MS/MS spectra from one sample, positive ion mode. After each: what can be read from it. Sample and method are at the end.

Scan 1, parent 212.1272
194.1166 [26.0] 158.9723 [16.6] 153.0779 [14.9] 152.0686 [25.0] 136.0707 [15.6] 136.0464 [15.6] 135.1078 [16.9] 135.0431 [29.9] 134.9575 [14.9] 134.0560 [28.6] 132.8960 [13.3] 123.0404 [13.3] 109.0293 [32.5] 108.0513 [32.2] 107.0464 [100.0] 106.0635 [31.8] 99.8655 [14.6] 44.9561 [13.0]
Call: Ion C11H18NO3+, likely [M+H]+ of C11H17NO3; structure open. Much of the strong signal is not assigned to this ion. Eluted at 0.8 min.

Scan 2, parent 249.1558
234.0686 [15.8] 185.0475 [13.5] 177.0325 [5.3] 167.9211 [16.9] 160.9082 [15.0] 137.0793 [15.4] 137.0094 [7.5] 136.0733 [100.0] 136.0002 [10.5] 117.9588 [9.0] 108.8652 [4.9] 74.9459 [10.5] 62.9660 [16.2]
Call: Composition C12H22N2NaO2+; not identified further. A better scan would help confirm this. Much of the strong signal is not assigned to this ion. Eluted at 2.7 min.

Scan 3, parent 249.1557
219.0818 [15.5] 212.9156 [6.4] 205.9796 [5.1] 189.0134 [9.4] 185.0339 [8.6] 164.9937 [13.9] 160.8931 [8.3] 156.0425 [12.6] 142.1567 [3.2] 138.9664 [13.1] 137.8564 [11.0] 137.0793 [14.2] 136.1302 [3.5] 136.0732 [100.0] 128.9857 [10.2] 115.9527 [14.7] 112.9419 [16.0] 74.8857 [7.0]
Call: Ion formula probably C12H22N2NaO2+. A better scan would help confirm this. Much of the strong signal is not assigned to this ion. Eluted at 2.7 min.

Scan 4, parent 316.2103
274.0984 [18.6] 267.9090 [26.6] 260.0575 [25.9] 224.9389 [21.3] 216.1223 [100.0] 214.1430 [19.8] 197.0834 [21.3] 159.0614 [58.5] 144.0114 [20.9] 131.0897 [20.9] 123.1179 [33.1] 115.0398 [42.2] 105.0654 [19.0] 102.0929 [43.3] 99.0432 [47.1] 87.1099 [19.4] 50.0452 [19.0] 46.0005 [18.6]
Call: Ion formula probably C16H30NO5+. Much of the strong signal is not assigned to this ion. Eluted at 2.9 min.

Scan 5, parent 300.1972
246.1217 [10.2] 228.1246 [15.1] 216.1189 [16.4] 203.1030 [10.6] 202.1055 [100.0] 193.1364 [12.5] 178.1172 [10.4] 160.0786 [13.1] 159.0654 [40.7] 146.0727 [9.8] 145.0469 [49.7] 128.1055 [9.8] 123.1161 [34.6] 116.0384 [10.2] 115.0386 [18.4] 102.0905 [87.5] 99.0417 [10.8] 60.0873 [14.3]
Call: Reads as magnesium adduct ion (MgC12H31NO4Na+). Eluted at 3.1 min.

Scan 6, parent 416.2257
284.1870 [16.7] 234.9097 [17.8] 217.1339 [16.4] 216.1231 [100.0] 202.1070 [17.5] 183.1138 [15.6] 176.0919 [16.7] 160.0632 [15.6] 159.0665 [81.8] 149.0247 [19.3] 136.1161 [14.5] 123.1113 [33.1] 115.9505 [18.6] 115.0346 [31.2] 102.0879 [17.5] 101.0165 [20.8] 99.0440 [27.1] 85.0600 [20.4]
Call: Ion C20H34NO8+, likely [M+H]+ of C20H33NO8; structure open. A better scan would help confirm this. Eluted at 3.2 min.
Candidates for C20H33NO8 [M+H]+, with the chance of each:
  14% COC(=O)CCC(=O)OCCN1C(C)(C)CC(OC(=O)CCC(=O)O)CC1(C)C (in silico)
  86% not listed
Peak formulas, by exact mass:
  284.1870 C15H26NO4+
  216.1231 C10H18NO4+
  202.1070 C9H16NO4+
  176.0919 C7H14NO4+
  159.0665 C7H11O4+
  149.0247 C8H5O3+
  99.0440 C5H7O2+

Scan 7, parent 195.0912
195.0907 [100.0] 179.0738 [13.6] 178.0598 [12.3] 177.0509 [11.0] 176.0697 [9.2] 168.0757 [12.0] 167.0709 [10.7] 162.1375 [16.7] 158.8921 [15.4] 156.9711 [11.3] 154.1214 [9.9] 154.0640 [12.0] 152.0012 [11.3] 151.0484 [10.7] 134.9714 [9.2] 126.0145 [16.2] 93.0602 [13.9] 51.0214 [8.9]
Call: Ion formula probably C13H11N2+. A better scan would help confirm this. Eluted at 3.2 min.

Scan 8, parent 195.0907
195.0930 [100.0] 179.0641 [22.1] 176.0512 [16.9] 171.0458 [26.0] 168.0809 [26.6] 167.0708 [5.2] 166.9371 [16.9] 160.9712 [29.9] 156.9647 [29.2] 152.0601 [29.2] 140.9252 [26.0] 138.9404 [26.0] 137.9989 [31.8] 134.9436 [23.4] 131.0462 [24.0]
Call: Ion formula probably C13H11N2+. A better scan would help confirm this. Much of the strong signal is not assigned to this ion. Eluted at 3.2 min.

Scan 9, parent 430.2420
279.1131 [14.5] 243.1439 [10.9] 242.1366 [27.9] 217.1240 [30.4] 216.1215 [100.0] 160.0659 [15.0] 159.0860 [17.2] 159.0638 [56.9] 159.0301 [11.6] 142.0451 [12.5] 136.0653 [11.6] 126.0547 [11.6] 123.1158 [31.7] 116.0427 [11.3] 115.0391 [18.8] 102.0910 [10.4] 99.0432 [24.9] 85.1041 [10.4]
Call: Likely COC(=O)CCC(=O)OCCN1C(C)(C)CC(OC(=O)CCC(=O)OC)CC1(C)C (C21H35NO8, [M+H]+). A better scan would help confirm this. Eluted at 3.4 min.
Candidates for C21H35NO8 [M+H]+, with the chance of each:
  73% COC(=O)CCC(=O)OCCN1C(C)(C)CC(OC(=O)CCC(=O)OC)CC1(C)C
  27% not listed
Peak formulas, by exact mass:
  242.1366 C12H20NO4+
  216.1215 C10H18NO4+
  159.0638 C7H11O4+ (*CCOC(=O)CCC(=O)OC)
  159.0301 C6H7O5+
  126.0547 C6H8NO2+
  123.1158 C9H15+
  115.0391 C5H7O3+ (*C(=O)CCC(=O)OC)
  102.0910 C5H12NO+
  99.0432 C5H7O2+

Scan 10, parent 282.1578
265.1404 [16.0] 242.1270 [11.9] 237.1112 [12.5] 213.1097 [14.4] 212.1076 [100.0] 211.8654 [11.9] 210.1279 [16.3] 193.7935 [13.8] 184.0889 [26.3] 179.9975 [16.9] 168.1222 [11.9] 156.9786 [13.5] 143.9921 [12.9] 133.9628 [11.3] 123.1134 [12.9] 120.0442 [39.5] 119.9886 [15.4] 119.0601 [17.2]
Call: [M+H]+ of C17H19N3O; best candidate, uncertain: Phentolamine, Cc1ccc(N(CC2=NCCN2)c2cccc(O)c2)cc1. Eluted at 3.7 min.
Candidates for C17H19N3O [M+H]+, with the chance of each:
  62% Phentolamine, Cc1ccc(N(CC2=NCCN2)c2cccc(O)c2)cc1
  8% Cc1ccc(N(CC2=NCCN2)c2ccc(O)cc2)cc1
  30% not listed
Peak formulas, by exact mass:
  242.1270 C14H16N3O+
  212.1076 C14H14NO+
  210.1279 C15H16N+
  120.0442 C7H6NO+
  119.0601 C7H7N2+

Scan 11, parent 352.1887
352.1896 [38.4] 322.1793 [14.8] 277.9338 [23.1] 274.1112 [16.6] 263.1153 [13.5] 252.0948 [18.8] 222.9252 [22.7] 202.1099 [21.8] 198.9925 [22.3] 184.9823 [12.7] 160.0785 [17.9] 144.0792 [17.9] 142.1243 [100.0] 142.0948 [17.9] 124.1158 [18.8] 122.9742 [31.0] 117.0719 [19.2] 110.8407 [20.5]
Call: Ion formula probably C22H26NO3+. Much of the strong signal is not assigned to this ion. Eluted at 3.7 min.

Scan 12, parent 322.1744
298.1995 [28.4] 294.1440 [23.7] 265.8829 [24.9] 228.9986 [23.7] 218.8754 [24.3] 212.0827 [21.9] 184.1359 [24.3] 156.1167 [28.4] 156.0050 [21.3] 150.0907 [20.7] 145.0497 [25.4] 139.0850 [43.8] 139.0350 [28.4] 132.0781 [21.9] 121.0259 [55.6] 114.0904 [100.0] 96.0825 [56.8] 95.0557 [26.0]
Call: [M+H]+ of C16H23N3O4; best candidate, uncertain: gabexate, CCOC(=O)c1ccc(OC(=O)CCCCCN=C(N)N)cc1. Eluted at 3.8 min.

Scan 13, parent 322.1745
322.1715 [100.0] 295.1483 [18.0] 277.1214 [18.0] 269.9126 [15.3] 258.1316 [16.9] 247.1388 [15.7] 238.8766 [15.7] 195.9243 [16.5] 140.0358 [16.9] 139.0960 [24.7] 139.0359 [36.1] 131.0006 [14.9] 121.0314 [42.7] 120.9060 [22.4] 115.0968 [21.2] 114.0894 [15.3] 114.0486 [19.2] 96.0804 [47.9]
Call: [M+H]+ of C16H23N3O4; best candidate, uncertain: gabexate, CCOC(=O)c1ccc(OC(=O)CCCCCN=C(N)N)cc1. Eluted at 3.8 min.

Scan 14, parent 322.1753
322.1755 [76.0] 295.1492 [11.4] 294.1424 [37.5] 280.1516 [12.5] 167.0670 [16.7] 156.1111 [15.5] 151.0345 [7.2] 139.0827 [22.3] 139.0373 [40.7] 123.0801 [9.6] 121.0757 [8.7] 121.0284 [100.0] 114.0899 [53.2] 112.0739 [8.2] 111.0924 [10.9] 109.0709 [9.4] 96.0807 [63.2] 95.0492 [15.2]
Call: [M+H]+ of C16H23N3O4; best candidate, uncertain: gabexate, CCOC(=O)c1ccc(OC(=O)CCCCCN=C(N)N)cc1. Class: Benzene and substituted derivatives. Eluted at 4.0 min.
Candidates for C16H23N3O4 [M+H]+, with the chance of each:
  56% gabexate, CCOC(=O)c1ccc(OC(=O)CCCCCN=C(N)N)cc1
  6% ethyl 3-[6-(diaminomethylideneamino)hexanoyloxy]benzoate, CCOC(=O)c1cccc(OC(=O)CCCCCN=C(N)N)c1
  3% ethyl 4-[6-(hydrazinylmethylideneamino)hexanoyloxy]benzoate, CCOC(=O)c1ccc(OC(=O)CCCCCN=CNN)cc1
  35% not listed
Peak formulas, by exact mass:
  322.1755 C16H24N3O4+ precursor
  294.1424 C14H20N3O4+
  280.1516 C15H22NO4+
  156.1111 C7H14N3O+
  123.0801 C8H11O+
  121.0757 C7H9N2+
  121.0284 C7H5O2+
  114.0899 C6H12NO+
  112.0739 C6H10NO+
  111.0924 C6H11N2+
  96.0807 C6H10N+
  95.0492 C6H7O+

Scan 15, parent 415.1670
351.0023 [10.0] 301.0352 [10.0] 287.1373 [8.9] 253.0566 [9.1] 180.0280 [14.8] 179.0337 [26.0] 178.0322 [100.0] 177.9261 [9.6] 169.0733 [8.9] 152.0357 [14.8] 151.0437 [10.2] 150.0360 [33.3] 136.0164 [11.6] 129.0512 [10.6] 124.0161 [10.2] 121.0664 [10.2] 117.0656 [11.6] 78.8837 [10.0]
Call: Likely Diltiazem, COc1ccc(C2Sc3ccccc3N(CCN(C)C)C(=O)C2OC(C)=O)cc1 (C22H26N2O4S, [M+H]+). Class: Benzothiazepines. Eluted at 4.0 min.
Candidates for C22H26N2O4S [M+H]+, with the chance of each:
  78% Diltiazem, COc1ccc(C2Sc3ccccc3N(CCN(C)C)C(=O)C2OC(C)=O)cc1
  5% COc1ccc(C2Sc3ccccc3N(CCN3CCOCC3)C(=O)C2O)cc1
  4% COc1ccc(C2Sc3ccccc3N(C(C)N(C)C)C(=O)C2OC(C)=O)cc1
  13% not listed
Peak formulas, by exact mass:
  287.1373 C16H19N2O3+
  180.0280 C8H6NO4+
  178.0322 C9H8NOS+
  151.0437 C5H11O3S+
  150.0360 C8H8NS+
  121.0664 C5H13OS+
  117.0656 C4H9N2O2+

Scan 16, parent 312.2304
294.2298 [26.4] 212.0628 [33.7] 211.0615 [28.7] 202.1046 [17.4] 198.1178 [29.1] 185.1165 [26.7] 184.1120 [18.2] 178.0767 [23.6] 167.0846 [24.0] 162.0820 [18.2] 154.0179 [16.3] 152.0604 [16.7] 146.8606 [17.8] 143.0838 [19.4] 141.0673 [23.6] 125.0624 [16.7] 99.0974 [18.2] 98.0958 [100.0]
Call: [M+H]+ of C21H29NO; best candidate, uncertain: biperiden, OC(CCN1CCCCC1)(c1ccccc1)C1CC2C=CC1C2. Much of the strong signal is not assigned to this ion. Eluted at 4.1 min.

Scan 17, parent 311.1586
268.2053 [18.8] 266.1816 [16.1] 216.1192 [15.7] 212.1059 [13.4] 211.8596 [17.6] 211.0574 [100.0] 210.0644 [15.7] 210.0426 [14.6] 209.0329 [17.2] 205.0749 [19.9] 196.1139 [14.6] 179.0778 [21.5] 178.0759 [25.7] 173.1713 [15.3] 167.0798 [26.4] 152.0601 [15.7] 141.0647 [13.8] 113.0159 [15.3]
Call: [M+H]+ of C19H22N2S; best candidate, uncertain: Perathiepin, CN1CCN(C2Cc3ccccc3Sc3ccccc32)CC1. Much of the strong signal is not assigned to this ion. Eluted at 4.2 min.

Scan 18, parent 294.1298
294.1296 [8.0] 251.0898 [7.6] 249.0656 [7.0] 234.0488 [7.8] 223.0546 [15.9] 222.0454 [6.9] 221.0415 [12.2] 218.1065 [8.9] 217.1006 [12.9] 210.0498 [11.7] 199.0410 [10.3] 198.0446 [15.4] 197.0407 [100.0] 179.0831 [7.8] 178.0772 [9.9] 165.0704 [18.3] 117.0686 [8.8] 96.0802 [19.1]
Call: Likely pimethixene, CN1CCC(=C2c3ccccc3Sc3ccccc32)CC1 (C19H19NS, [M+H]+). Class: Benzothiazepines. Eluted at 4.2 min.
Candidates, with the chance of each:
  81% pimethixene, CN1CCC(=C2c3ccccc3Sc3ccccc32)CC1 as [M+H]+
  5% CN1CCC(=C2c3ccccc3C=Cc3sccc32)CC1 as [M+H]+
  4% 9-(1-methylpiperidin-4-yl)thioxanthen-9-ol, CN1CCC(C2(O)c3ccccc3Sc3ccccc32)CC1 as [M+H-H2O]+
  10% not listed
Peak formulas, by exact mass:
  294.1296 C19H20NS+ precursor
  251.0898 C17H15S+
  223.0546 C15H11S+
  221.0415 C15H9S+
  217.1006 C17H13+
  197.0407 C13H9S+
  179.0831 C14H11+
  165.0704 C13H9+
  117.0686 C9H9+
  96.0802 C6H10N+

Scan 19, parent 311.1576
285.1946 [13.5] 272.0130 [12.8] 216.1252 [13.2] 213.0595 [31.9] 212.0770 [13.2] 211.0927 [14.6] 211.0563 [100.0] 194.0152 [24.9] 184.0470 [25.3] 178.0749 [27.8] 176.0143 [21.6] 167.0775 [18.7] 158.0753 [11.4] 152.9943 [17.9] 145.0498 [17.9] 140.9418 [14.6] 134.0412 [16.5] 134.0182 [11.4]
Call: Likely Perathiepin, CN1CCN(C2Cc3ccccc3Sc3ccccc32)CC1 (C19H22N2S, [M+H]+). Much of the strong signal is not assigned to this ion. Eluted at 4.2 min.

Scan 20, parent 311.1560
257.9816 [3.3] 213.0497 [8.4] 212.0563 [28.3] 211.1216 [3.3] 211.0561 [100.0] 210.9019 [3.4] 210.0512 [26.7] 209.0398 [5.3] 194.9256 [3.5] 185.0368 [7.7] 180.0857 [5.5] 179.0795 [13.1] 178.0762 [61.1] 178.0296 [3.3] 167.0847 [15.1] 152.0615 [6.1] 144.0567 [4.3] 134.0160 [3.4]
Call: [M+H]+ of C19H22N2S; best candidate, uncertain: Perathiepin, CN1CCN(C2Cc3ccccc3Sc3ccccc32)CC1. Eluted at 4.2 min.
Candidates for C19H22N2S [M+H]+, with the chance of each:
  57% Perathiepin, CN1CCN(C2Cc3ccccc3Sc3ccccc32)CC1
  43% not listed
Peak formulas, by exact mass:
  213.0497 C12H9N2S+
  211.0561 C14H11S+
  209.0398 C14H9S+
  167.0847 C13H11+

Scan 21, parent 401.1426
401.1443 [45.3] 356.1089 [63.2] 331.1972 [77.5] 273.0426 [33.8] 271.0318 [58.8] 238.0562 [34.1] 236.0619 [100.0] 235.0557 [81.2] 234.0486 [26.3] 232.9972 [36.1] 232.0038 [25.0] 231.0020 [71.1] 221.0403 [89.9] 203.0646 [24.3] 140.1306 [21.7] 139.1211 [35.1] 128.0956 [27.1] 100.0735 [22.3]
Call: Composition C22H26ClN2OS+; not identified further. Eluted at 4.2 min.
Peak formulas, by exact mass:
  401.1443 C22H26ClN2OS+ precursor
  271.0318 C16H12ClS+
  235.0557 C16H11S+
  231.0020 C13H8ClS+
  221.0403 C15H9S+
  139.1211 C8H15N2+

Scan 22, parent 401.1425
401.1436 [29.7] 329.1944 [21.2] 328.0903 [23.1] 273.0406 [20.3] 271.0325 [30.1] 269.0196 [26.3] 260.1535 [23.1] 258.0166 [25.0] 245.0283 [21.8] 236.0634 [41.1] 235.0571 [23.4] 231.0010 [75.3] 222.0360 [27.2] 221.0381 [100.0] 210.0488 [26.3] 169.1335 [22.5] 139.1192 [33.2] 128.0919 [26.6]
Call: Composition C22H26ClN2OS+; not identified further. Eluted at 4.3 min.

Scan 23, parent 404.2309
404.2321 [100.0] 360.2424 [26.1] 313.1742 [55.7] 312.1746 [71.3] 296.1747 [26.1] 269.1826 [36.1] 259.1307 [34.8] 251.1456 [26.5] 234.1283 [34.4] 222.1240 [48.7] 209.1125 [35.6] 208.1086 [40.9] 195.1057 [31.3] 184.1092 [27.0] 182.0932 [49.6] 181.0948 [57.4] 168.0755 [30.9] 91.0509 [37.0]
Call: Likely metergoline, CN1CC(CNC(=O)OCc2ccccc2)CC2c3cccc4c3c(cn4C)CC21 (C25H29N3O2, [M+H]+). Eluted at 4.3 min.
Candidates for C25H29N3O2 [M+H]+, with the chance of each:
  74% metergoline, CN1CC(CNC(=O)OCc2ccccc2)CC2c3cccc4c3c(cn4C)CC21
  6% CN1CC(CC(N)C(=O)OCc2ccccc2)CC2c3cccc4[nH]cc(c34)CC21
  4% CN1CC(CN(Cc2ccccc2)C(=O)O)CC2c3cccc4c3c(cn4C)CC21
  4% CN1CC(C(N)C(=O)OCc2ccccc2)CC2c3cccc4c3c(cn4C)CC21
  12% not listed
Peak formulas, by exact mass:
  404.2321 C25H30N3O2+ precursor
  360.2424 C24H30N3+
  312.1746 C23H22N+
  296.1747 C18H22N3O+ (*C(=O)NCC1CC2c3cccc4c3c(cn4C)CC2N(C)C1)
  234.1283 C17H16N+
  222.1240 C11H16N3O2+
  208.1086 C10H14N3O2+
  184.1092 C8H14N3O2+
  182.0932 C8H12N3O2+
  181.0948 C9H13N2O2+
  168.0755 C7H10N3O2+
  91.0509 C2H7N2O2+

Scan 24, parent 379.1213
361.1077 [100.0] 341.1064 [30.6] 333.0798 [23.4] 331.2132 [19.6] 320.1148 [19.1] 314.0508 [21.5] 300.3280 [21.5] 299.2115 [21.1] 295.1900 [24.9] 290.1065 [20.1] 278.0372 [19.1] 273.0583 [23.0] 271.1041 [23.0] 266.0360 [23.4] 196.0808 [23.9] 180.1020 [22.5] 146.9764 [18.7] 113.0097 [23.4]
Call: Ion formula probably C17H17F6N2O+. A better scan would help confirm this. Eluted at 4.4 min.

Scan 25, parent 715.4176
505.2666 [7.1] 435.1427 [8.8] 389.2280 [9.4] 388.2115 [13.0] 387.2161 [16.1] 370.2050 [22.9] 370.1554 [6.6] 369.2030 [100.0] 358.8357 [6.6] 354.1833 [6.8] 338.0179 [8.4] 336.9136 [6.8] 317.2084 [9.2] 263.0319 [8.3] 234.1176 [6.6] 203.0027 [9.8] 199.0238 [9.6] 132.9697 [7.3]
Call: Ion formula probably C42H60NaO8+. Eluted at 4.4 min.
Peak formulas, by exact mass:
  199.0238 C8H7O6+

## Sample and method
Mass spectrometer: maXis
Sample: dose: 10 µM; extract: methanol; run type: standard
Dataset: NIH Pharmacologically Active Library
